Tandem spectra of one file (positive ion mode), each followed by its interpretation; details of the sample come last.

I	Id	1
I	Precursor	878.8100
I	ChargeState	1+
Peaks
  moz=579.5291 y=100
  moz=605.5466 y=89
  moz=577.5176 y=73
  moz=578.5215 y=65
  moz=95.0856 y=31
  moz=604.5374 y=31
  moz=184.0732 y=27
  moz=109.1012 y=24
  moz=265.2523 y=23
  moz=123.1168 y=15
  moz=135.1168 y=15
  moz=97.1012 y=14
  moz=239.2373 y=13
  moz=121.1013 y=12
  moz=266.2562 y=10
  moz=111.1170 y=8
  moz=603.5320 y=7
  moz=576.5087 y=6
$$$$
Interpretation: Ion formula C55H108NO6+; adduct and structure open. A better scan would help confirm this. Observed at 4459 s.

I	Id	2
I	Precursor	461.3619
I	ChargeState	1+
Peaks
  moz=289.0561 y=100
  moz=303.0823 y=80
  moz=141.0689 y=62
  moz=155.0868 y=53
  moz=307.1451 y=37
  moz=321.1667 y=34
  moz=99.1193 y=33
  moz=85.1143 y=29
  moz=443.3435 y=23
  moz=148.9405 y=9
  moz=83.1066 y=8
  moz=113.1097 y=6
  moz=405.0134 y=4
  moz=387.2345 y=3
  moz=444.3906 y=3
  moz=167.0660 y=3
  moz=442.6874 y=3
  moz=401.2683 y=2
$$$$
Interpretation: Ion formula C29H49O4+; adduct and structure open. A better scan would help confirm this. Some main peaks are unassigned, so the spectrum may be mixed. Observed at 4462 s.

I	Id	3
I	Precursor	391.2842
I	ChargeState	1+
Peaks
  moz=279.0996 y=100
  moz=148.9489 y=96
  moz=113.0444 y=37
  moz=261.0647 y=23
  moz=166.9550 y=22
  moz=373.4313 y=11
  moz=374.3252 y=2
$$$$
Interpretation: Ion formula probably C24H39O4+. A better scan would help confirm this. Some main peaks are unassigned, so the spectrum may be mixed. Observed at 4482 s.

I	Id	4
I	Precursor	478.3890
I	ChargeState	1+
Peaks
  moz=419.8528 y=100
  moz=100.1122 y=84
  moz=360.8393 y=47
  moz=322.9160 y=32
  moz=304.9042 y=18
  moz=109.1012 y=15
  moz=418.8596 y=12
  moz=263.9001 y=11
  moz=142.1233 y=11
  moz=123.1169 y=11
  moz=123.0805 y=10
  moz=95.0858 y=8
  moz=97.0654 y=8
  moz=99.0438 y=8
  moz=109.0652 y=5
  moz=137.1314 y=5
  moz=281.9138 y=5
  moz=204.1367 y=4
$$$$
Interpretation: Small ions: 142.1233 C8H16NO+, 123.1169 C9H15+, 123.0805 C8H11O+, 109.1012 C8H13+, 100.1122 C6H14N+, 97.0654 C6H9O+, 95.0858 C7H11+. Formula: undetermined. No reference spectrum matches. Observed at 4485 s.

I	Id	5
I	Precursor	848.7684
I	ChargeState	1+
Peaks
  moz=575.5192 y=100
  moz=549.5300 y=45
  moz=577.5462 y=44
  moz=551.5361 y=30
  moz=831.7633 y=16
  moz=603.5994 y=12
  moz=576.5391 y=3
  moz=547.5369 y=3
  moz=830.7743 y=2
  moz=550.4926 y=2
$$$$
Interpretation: Ion formula C53H102NO6+; adduct and structure open. A better scan would help confirm this. Observed at 4491 s.

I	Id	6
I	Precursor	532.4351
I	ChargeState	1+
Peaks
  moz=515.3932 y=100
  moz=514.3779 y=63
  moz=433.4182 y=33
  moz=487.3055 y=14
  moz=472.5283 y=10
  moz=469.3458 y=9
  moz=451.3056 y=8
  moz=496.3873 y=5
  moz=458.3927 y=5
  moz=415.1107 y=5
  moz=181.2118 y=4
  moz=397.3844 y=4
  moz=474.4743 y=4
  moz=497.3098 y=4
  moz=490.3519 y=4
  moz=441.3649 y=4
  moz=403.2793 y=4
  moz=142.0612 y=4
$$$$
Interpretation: Ion formula probably C33H58NO4+. A better scan would help confirm this. Observed at 4497 s.

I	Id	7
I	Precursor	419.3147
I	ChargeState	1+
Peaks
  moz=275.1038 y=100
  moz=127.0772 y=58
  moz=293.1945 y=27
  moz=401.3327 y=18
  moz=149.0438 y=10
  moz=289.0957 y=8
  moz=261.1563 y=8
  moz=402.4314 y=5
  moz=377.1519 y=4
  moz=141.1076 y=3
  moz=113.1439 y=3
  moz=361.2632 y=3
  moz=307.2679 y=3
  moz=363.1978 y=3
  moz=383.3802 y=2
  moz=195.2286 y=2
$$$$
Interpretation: Ion formula C26H43O4+; adduct and structure open. A better scan would help confirm this. Some main peaks are unassigned, so the spectrum may be mixed. Observed at 4521 s.

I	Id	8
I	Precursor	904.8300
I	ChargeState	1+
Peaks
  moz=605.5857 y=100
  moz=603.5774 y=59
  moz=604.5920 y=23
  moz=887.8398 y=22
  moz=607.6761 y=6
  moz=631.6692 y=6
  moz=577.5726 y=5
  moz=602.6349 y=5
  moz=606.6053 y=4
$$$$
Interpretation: Ion formula probably C57H110NO6+. A better scan would help confirm this. Observed at 4522 s.

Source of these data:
Sample origin: Mus musculus
Instrument: LTQ Orbitrap Velos
Sample metadata: time: 2 days; method: lipidomics LC-MS/MS positive mode, LTQ Orbitrap Velos; material: lung
Title: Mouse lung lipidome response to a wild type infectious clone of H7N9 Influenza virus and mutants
Keywords: omics, lipidomics, H7N9
MassIVE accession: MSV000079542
